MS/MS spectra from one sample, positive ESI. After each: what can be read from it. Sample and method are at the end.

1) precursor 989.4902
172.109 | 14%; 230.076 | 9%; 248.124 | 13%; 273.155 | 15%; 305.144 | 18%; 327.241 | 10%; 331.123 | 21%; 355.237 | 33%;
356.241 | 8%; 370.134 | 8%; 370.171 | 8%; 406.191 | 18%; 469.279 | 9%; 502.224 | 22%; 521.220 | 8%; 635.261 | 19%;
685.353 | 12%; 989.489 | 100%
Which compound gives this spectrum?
Not annotated. Observed at 556 s.

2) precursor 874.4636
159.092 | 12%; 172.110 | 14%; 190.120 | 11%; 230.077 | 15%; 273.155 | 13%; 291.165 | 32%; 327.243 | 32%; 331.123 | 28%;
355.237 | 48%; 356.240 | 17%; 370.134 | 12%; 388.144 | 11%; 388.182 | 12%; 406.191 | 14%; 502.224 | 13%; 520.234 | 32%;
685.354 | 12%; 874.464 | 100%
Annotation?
No annotation. Observed at 560 s.

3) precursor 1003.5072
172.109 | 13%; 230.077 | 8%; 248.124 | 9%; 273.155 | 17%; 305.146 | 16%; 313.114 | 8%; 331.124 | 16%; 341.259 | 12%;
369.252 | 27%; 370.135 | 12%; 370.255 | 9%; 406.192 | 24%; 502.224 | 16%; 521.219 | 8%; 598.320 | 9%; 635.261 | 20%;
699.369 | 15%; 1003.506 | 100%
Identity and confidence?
Not annotated. Observed at 584 s.

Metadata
Organism or sample type: Streptomyces
Acquired on: Bruker maXis ESI Quadrupole TOF
Material: agar culture extract
Medium: YPM agar
Extract: methanol, solid phase extraction
